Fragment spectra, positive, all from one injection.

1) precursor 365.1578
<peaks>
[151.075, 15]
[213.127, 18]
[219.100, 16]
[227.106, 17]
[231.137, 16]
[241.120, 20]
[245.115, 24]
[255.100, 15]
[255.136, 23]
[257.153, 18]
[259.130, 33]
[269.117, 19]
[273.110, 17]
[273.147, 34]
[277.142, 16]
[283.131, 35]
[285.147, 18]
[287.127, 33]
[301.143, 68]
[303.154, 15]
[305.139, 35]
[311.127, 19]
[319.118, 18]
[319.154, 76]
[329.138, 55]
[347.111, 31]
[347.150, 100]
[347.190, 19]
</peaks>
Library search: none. No confident formula. Losses from the precursor: C6H10O4 to 219.100. By mass alone: 151.075 C9H11O2+. RT = 4.7 min

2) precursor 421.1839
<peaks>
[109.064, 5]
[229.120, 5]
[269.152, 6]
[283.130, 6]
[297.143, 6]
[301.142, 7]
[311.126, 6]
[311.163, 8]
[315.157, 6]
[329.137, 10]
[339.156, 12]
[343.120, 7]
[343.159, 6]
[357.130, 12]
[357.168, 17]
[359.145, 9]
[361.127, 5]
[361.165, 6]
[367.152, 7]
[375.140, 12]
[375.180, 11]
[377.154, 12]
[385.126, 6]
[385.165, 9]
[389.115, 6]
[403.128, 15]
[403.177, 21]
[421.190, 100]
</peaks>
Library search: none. No confident formula. Losses from the precursor: C2H6O to 375.140, 3 H2O to 367.152, CH2O2 + H2O to 357.168. By mass alone: 109.064 C7H9O+. RT = 4.8 min

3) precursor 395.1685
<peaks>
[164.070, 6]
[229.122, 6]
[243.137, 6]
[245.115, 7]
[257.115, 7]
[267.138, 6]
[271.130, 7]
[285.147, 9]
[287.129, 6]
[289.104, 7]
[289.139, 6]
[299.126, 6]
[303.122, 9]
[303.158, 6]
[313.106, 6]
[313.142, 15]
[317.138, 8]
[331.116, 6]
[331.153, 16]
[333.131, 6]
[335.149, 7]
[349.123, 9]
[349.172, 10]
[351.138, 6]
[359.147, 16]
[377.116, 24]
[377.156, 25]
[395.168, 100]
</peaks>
Likely formula C20H26O8 ([M+H]+, ion C20H27O8+). RT = 4.5 min

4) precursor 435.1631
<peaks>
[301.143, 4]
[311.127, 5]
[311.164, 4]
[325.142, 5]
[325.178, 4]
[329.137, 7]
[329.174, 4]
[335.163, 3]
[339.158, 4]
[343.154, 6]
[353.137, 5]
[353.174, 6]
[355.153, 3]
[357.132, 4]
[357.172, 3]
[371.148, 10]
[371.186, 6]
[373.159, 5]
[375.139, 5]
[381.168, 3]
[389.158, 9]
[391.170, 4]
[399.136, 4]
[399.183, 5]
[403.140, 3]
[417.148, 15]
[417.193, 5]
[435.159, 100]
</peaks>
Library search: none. No confident formula. Losses from the precursor: CH2O2 to 389.158. RT = 4.8 min

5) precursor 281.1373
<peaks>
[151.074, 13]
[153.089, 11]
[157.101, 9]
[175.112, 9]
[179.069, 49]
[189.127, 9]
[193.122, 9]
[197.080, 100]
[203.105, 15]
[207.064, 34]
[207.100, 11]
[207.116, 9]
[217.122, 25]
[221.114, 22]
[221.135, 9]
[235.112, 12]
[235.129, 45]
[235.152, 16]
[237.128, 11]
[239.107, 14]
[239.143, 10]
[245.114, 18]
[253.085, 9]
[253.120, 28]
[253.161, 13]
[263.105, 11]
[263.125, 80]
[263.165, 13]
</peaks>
Likely formula C15H20O5 ([M+H]+, ion C15H21O5+). RT = 4.9 min

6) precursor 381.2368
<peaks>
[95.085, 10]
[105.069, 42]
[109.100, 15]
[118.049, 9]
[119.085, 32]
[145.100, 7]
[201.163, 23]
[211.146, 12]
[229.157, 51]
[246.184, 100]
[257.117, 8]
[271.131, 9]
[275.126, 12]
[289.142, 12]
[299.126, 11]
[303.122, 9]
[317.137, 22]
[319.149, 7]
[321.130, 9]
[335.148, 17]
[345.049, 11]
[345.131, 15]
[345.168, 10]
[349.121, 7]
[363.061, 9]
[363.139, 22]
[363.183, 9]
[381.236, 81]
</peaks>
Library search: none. Tentative formulas, best first: C20H33N2O5+ (54% of fragment height). By mass alone: 145.100 C11H13+, 119.085 C9H11+, 118.049 C4H8NO3+, 109.100 C8H13+, 105.069 C8H9+, 95.085 C7H11+. RT = 4.7 min

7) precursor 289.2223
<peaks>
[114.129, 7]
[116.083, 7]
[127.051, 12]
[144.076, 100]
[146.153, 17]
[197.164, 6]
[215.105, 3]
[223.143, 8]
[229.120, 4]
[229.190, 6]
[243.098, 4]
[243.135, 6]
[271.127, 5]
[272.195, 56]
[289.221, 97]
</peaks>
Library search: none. Tentative formulas, best first: C13H29N4O3+ (53% of fragment height). If right, neutral C13H28N4O3, [M+H]+. Under C13H29N4O3+: peaks explained: 272.195 C13H26N3O3+, 229.190 C12H25N2O2+, 197.164 C11H21N2O+, 146.153 C8H20NO+, 144.076 C5H10N3O2+. Losses from the precursor: NH3 to 272.195. RT = 4.4 min

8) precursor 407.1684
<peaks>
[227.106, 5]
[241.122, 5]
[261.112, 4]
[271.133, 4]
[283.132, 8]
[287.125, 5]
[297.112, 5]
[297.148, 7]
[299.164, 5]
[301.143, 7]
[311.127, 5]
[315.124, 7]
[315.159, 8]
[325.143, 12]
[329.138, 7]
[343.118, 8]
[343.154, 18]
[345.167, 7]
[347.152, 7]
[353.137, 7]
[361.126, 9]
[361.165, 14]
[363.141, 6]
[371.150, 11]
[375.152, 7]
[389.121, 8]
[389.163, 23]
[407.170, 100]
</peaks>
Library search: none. No confident formula. Losses from the precursor: C2H6O to 361.126, C6H10O4 to 261.112. RT = 4.5 min

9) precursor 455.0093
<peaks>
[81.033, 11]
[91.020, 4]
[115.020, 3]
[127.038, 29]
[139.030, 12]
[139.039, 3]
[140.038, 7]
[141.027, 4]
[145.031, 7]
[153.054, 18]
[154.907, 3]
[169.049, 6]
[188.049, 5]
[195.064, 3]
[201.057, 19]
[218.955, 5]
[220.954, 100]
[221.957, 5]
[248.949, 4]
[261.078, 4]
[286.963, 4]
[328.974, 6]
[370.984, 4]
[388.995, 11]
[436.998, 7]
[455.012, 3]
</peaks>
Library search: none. No confident formula. By mass alone: 169.049 C8H9O4+, 153.054 C8H9O3+, 127.038 C6H7O3+, 81.033 C5H5O+. RT = 4.5 min

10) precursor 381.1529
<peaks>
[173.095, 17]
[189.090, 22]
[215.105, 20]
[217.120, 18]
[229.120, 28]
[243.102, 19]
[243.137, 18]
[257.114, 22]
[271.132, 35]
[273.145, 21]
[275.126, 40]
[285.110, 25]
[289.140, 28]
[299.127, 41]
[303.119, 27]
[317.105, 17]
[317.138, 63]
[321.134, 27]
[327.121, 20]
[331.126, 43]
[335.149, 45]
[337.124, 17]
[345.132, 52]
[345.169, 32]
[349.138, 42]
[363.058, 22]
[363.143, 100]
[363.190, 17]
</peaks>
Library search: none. Tentative formulas, best first: C20H21N4O4+ (75% of fragment height). Losses from the precursor: 2 H2O to 345.132, 3 H2O to 327.121. RT = 4.4 min

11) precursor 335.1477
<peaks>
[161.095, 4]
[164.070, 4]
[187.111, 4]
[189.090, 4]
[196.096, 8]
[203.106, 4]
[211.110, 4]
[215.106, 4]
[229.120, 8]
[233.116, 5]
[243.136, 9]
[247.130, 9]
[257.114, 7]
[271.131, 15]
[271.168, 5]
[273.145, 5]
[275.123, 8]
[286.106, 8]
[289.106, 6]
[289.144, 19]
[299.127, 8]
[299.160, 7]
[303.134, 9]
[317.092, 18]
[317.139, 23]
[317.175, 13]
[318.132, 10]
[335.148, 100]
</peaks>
Ion formula probably C18H23O6+. May be an in-source fragment. RT = 4.8 min

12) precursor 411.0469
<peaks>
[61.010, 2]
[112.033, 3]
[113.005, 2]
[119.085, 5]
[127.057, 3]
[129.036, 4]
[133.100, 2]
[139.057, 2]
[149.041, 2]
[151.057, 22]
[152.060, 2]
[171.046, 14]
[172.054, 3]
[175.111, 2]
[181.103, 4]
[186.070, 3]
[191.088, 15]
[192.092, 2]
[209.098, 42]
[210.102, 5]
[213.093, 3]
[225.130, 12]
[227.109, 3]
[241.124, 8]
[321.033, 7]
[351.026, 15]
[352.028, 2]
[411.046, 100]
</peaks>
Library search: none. Tentative formulas, best first: C16H20BrN4O2S+ (88% of fragment height). Losses from the precursor: C2H4O2 to 351.026. By mass alone: 119.085 C9H11+. RT = 4.6 min

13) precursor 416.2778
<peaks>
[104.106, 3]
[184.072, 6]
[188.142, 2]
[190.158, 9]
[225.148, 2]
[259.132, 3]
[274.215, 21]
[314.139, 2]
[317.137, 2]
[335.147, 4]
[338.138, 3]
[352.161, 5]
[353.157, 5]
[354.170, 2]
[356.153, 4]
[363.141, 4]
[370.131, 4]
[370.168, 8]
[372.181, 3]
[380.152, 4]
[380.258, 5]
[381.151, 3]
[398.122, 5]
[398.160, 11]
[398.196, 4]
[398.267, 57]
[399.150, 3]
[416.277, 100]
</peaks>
Likely formula C25H37NO4 ([M+H]+, ion C25H38NO4+). RT = 4.7 min.
Peaks: m/z 104.106 C5H14NO+; m/z 184.072 C9H12O4+•; m/z 188.142 C13H18N+; m/z 190.158 C13H20N+; m/z 225.148 C13H21O3+ (C12H17NO lost); m/z 259.132 C16H19O3+ (C9H19NO lost); m/z 274.215 C18H28NO+ (C7H10O3 lost); m/z 398.267 C25H36NO3+ (H2O lost); m/z 416.277 C25H38NO4+ (precursor)
Candidates for C25H37NO4 [M+H]+, with the chance of each: Salmeterol, OCc1cc(C(O)CNCCCCCCOCCCCc2ccccc2)ccc1O 0.09; Phomacin C, CC1=CC2C=C(C)C(C)C3C(CC(C)C)NC(=O)C23C(=O)C=CC(O)CC(CO)C1 0.03; not listed 0.88

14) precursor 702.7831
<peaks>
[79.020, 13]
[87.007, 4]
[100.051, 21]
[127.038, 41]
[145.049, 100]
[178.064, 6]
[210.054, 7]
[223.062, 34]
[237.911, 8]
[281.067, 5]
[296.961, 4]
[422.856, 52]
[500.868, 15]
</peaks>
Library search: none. No confident formula. By mass alone: 145.049 C6H9O4+, 127.038 C6H7O3+. RT = 4.6 min

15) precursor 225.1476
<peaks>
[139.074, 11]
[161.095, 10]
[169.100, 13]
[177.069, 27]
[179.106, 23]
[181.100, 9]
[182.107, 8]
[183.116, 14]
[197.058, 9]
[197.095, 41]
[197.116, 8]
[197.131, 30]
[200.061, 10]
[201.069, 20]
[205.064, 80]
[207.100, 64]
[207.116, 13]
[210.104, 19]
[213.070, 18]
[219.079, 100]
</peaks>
Ion formula C13H21O3+; adduct and structure open. This scan alone may not settle the call. RT = 4.6 min

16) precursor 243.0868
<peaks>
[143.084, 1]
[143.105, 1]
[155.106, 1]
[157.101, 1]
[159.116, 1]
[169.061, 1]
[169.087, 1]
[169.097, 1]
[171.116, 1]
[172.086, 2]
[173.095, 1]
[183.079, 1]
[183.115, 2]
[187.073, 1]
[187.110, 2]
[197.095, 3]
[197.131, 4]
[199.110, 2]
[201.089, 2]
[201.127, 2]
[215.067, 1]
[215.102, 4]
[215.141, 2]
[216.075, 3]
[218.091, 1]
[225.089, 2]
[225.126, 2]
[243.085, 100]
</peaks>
Ion formula C12H11N4O2+; adduct and structure open. This scan alone may not settle the call. RT = 4.6 min

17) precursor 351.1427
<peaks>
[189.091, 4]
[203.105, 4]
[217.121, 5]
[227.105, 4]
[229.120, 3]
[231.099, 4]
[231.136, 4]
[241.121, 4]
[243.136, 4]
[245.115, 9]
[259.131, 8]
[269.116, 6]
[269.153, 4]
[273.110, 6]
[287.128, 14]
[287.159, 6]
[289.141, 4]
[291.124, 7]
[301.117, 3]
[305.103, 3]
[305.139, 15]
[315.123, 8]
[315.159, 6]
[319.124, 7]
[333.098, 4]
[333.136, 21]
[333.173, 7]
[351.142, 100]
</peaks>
Likely formula C18H22O7 ([M+H]+, ion C18H23O7+). RT = 4.5 min

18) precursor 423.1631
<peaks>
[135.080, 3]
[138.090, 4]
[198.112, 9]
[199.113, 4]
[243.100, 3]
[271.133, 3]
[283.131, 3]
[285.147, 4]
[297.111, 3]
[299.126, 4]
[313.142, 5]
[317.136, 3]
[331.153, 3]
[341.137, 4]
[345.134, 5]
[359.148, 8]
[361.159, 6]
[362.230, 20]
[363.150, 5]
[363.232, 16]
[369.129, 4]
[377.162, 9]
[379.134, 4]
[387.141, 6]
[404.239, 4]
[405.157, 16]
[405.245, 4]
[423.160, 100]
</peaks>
Ion formula probably C21H27O9+. RT = 4.4 min

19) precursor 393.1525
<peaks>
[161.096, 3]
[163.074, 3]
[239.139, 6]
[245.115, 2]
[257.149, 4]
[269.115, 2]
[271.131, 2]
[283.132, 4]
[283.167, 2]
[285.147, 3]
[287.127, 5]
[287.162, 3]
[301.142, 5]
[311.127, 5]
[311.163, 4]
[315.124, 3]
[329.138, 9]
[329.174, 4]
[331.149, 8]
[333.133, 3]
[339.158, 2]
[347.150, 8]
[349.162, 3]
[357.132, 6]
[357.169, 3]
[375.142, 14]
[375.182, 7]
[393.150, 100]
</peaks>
Likely formula C20H24O8 ([M+H]+, ion C20H25O8+). RT = 4.7 min

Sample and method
Source given for the study: environmental samples
Mass spectrometer: LTQ Orbitrap Elite
Study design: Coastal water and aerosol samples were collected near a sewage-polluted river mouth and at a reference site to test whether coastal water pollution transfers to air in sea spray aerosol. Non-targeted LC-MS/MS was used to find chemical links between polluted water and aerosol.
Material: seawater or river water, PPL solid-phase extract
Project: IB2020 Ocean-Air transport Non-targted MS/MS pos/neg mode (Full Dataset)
